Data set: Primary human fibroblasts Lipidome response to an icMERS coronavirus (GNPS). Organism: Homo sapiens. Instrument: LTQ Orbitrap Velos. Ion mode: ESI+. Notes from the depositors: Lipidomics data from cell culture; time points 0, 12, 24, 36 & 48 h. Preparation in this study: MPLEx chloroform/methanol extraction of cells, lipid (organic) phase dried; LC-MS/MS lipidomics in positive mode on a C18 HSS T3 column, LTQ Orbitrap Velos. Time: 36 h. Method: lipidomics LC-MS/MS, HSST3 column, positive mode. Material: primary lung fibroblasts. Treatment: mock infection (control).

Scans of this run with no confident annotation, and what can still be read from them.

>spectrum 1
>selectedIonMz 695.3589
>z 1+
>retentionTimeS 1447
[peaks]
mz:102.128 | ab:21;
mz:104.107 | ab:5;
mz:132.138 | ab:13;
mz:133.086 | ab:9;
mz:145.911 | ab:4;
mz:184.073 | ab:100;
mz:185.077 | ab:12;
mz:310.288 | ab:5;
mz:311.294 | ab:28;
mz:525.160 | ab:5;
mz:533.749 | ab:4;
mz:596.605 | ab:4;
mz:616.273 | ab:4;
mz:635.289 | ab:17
By mass alone: 132.138 C7H18NO+, 102.128 C6H16N+. No confident formula. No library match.

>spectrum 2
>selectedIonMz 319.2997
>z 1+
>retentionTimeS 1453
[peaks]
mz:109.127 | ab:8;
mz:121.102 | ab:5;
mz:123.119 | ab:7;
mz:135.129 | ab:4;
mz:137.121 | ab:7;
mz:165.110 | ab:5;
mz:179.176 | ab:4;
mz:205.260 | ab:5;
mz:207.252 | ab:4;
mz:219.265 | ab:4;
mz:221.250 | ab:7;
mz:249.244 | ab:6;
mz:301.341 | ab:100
Ion formula C22H39O+; adduct and structure open. A better scan would help confirm this. Much of the strong signal is not assigned to this ion.

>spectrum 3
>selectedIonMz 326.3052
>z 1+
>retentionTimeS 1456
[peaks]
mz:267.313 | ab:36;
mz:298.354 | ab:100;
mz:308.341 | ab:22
Tentative composition C20H40NO2+. Much of the strong signal is not assigned to this ion.

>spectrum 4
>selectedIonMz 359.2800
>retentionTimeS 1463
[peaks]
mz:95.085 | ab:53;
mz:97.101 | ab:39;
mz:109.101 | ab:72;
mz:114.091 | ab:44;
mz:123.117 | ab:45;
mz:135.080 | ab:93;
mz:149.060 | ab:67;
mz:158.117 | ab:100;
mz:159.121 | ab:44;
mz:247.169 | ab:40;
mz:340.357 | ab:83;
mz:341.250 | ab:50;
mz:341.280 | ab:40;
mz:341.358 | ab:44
By mass alone: 123.117 C9H15+, 109.101 C8H13+, 97.101 C7H13+, 95.085 C7H11+. No confident formula. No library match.

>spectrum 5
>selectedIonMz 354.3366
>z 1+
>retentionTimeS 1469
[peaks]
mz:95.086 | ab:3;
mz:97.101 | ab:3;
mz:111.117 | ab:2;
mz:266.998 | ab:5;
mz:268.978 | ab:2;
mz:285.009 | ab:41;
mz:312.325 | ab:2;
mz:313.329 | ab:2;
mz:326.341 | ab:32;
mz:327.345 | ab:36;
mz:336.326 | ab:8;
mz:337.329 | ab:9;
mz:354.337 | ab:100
Tentative composition C22H44NO2+. A better scan would help confirm this.

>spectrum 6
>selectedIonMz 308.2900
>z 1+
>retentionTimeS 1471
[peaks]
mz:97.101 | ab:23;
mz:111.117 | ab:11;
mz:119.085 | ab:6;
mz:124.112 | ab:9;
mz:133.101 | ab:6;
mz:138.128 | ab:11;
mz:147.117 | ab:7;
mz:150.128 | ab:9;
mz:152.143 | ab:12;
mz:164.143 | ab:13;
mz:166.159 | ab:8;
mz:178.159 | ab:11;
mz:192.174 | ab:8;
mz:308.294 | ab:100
By mass alone: 97.101 C7H13+. No confident formula. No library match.

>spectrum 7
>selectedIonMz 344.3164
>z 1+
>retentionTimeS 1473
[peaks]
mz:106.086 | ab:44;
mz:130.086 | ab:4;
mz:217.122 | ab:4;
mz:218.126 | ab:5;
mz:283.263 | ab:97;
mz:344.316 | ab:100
Tentatively N,N-bis(2-hydroxyethyl)hexadecanamide, CCCCCCCCCCCCCCCC(=O)N(CCO)CCO or a related isomer (C20H41NO3, [M+H]+). Class: Fatty Acyls. (p = 0.55).
Peak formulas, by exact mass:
m/z 344.316 C20H42NO3+ (precursor)
m/z 283.263 C18H35O2+ (loss of C2H7NO)
m/z 130.086 C6H12NO2+
m/z 106.086 C4H12NO2+
Ranked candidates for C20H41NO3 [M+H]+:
0.55 N,N-bis(2-hydroxyethyl)hexadecanamide, CCCCCCCCCCCCCCCC(=O)N(CCO)CCO
0.45 none of these

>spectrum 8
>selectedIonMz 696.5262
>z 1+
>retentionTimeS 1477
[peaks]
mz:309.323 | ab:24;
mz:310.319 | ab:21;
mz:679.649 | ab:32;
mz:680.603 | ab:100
Ion formula C36H74NO11+; adduct and structure open. A better scan would help confirm this. Much of the strong signal is not assigned to this ion.

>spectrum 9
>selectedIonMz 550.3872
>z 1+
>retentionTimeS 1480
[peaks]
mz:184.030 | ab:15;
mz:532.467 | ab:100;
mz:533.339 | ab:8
Tentative composition C28H57NO7P+. Much of the strong signal is not assigned to this ion.

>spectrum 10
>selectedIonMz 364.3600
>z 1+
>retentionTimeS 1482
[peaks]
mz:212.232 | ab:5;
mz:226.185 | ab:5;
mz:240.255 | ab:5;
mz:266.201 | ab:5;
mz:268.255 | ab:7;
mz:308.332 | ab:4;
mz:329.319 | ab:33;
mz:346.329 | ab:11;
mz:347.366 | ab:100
Ion formula C24H46NO+; adduct and structure open. A better scan would help confirm this. Much of the strong signal is not assigned to this ion.

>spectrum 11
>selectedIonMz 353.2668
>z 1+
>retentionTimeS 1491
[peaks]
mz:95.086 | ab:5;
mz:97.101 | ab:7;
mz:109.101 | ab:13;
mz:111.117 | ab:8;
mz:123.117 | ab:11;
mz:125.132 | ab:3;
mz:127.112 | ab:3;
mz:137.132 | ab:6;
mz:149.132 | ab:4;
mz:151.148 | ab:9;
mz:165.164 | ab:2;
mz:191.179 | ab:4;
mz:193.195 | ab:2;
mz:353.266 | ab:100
By mass alone: 165.164 C12H21+, 151.148 C11H19+, 149.132 C11H17+, 137.132 C10H17+, 125.132 C9H17+, 123.117 C9H15+, 111.117 C8H15+, 109.101 C8H13+, 97.101 C7H13+, 95.086 C7H11+. Tentative formulas, best first: C21H37O4+ (100% of fragment height). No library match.

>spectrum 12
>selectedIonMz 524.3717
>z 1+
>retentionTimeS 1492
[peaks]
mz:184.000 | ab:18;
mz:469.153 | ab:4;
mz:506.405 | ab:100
Ion formula C26H55NO7P+; adduct and structure open. Much of the strong signal is not assigned to this ion.

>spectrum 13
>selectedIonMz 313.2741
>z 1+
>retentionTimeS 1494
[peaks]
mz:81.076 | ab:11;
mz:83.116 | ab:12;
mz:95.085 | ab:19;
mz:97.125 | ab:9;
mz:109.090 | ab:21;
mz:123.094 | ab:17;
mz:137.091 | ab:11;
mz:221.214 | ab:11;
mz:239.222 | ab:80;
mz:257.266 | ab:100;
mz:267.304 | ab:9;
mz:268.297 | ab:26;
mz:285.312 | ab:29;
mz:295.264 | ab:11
Ion formula C19H37O3+; adduct and structure open. A better scan would help confirm this. Much of the strong signal is not assigned to this ion.

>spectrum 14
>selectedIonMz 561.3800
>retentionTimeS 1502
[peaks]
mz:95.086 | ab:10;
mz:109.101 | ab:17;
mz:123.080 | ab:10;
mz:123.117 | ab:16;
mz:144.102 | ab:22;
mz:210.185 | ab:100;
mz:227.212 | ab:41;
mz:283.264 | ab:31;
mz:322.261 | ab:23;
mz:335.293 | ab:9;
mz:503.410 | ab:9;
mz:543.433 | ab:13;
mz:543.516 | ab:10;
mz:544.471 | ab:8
By mass alone: 123.117 C9H15+, 109.101 C8H13+, 95.086 C7H11+. No confident formula. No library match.

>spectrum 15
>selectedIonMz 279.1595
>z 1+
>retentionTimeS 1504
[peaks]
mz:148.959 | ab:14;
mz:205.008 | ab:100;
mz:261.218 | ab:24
Ion formula C16H23O4+; adduct and structure open. A better scan would help confirm this. Much of the strong signal is not assigned to this ion.

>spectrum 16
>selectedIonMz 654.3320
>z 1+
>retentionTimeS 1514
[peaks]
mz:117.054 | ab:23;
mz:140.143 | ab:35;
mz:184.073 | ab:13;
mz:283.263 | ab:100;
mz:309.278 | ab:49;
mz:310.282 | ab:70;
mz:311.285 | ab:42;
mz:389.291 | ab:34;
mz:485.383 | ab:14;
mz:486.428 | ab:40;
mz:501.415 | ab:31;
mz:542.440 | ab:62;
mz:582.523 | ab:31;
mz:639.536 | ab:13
By mass alone: 140.143 C9H18N+, 117.054 C5H9O3+. No confident formula. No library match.

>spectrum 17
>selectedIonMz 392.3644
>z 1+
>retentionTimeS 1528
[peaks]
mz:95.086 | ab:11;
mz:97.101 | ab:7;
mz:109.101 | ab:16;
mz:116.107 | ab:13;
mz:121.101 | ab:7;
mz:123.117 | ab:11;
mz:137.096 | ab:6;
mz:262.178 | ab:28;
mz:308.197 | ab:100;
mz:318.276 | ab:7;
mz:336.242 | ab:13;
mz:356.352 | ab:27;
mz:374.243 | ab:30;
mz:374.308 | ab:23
By mass alone: 123.117 C9H15+, 121.101 C9H13+, 109.101 C8H13+, 97.101 C7H13+, 95.086 C7H11+. No confident formula. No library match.

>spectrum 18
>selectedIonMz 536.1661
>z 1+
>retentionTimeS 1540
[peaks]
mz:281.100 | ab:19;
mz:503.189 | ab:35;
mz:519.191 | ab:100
Reads as siloxane background ion. A better scan would help confirm this. (p = 0.93)

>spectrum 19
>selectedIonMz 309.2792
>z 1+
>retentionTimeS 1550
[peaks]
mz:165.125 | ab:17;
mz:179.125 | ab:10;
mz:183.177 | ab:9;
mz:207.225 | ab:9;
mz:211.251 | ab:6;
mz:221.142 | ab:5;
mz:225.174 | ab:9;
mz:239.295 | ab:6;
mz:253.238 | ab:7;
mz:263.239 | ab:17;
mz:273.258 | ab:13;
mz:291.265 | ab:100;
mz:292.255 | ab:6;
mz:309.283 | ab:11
C20H37O2+; most likely C20H36O2 as [M+H]+. No structure assigned.

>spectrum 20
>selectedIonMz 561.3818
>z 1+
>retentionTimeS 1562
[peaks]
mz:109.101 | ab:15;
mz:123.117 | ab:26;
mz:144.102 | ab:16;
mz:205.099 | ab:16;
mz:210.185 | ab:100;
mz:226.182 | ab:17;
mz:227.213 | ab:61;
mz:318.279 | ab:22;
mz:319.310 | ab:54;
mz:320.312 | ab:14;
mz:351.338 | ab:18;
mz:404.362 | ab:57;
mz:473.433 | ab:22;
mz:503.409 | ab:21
By mass alone: 123.117 C9H15+, 109.101 C8H13+. No confident formula. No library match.

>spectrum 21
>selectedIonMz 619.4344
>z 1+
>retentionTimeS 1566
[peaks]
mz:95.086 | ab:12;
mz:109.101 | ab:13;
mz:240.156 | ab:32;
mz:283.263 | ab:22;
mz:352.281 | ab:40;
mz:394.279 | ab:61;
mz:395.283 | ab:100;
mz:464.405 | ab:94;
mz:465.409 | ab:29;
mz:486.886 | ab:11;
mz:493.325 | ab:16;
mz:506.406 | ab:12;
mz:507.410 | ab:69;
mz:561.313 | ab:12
By mass alone: 109.101 C8H13+, 95.086 C7H11+. No confident formula. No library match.

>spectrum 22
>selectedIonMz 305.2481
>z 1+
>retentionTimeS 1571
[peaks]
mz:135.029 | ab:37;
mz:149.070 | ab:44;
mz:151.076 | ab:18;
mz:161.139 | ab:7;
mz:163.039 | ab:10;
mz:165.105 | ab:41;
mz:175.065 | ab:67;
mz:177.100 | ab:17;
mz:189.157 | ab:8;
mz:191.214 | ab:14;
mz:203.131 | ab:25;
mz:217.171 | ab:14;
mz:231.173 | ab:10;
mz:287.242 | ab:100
Tentative composition C20H33O2+. Much of the strong signal is not assigned to this ion.

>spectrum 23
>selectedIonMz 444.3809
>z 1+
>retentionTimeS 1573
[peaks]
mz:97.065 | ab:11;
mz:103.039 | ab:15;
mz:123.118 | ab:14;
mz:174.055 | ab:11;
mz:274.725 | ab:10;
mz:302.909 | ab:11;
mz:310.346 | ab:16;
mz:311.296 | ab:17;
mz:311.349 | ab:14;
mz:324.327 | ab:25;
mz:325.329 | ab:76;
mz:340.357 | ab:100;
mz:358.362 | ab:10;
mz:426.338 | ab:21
By mass alone: 123.118 C9H15+, 103.039 C4H7O3+. No confident formula. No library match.

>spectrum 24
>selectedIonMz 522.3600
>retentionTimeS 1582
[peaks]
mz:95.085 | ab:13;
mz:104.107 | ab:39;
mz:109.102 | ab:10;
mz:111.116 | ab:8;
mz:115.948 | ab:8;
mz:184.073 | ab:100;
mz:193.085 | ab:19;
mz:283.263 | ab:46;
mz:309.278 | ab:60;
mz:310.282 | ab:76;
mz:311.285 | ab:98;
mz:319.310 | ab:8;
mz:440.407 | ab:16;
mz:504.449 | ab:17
By mass alone: 111.116 C8H15+, 109.102 C8H13+, 104.107 C5H14NO+, 95.085 C7H11+. Commonly read as 104.107 (choline), though other structures fit. No confident formula. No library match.

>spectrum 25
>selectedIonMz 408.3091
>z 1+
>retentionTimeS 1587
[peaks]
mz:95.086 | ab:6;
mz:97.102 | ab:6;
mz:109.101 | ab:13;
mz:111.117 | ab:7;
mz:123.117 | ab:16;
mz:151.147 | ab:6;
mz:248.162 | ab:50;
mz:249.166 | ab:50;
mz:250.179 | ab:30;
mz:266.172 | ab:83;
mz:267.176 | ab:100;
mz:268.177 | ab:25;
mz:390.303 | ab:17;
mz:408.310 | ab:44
Tentative composition C24H42NO4+. A better scan would help confirm this. Much of the strong signal is not assigned to this ion.

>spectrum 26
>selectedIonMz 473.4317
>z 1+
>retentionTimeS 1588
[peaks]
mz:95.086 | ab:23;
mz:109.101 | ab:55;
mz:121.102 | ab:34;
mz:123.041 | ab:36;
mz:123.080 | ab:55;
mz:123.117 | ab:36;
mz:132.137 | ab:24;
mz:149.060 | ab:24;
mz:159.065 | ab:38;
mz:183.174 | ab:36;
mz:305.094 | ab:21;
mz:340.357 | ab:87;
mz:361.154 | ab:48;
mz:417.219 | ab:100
By mass alone: 132.137 C7H18NO+, 123.117 C9H15+, 121.102 C9H13+, 109.101 C8H13+, 95.086 C7H11+. No confident formula. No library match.

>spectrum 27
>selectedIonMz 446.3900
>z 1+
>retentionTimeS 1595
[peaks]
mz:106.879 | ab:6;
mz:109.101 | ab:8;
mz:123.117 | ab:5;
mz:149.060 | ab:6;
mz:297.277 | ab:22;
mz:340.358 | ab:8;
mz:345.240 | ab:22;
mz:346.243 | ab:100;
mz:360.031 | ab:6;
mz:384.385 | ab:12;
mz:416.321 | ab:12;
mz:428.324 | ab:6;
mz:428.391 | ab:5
By mass alone: 123.117 C9H15+, 109.101 C8H13+. No confident formula. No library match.

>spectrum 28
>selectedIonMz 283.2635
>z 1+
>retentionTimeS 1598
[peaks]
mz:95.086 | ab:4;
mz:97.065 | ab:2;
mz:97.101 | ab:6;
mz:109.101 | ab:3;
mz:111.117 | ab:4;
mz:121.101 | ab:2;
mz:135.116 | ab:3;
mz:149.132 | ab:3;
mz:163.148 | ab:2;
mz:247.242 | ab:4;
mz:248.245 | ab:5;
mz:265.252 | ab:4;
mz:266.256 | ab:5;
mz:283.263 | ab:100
C18H35O2+; most likely C18H34O2 as [M+H]+. No structure assigned. (p = 0.76).
Peak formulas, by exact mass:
m/z 283.263 C18H35O2+ (precursor)
m/z 265.252 C18H33O+ (loss of H2O)
m/z 247.242 C18H31+ (loss of 2 H2O)
m/z 149.132 C11H17+ (loss of C7H18O2)
m/z 135.116 C10H15+ (loss of C8H20O2)
m/z 121.101 C9H13+ (loss of C9H22O2)
m/z 111.117 C8H15+ (loss of C10H20O2)
m/z 109.101 C8H13+ (loss of C10H22O2)
m/z 97.101 C7H13+ (loss of C11H22O2)
m/z 97.065 C6H9O+ (loss of C12H26O)
m/z 95.086 C7H11+ (loss of C11H24O2)

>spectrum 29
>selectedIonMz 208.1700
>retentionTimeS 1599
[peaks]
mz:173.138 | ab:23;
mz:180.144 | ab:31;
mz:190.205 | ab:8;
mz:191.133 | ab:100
Ion formula C13H22NO+; adduct and structure open. A better scan would help confirm this. Much of the strong signal is not assigned to this ion.
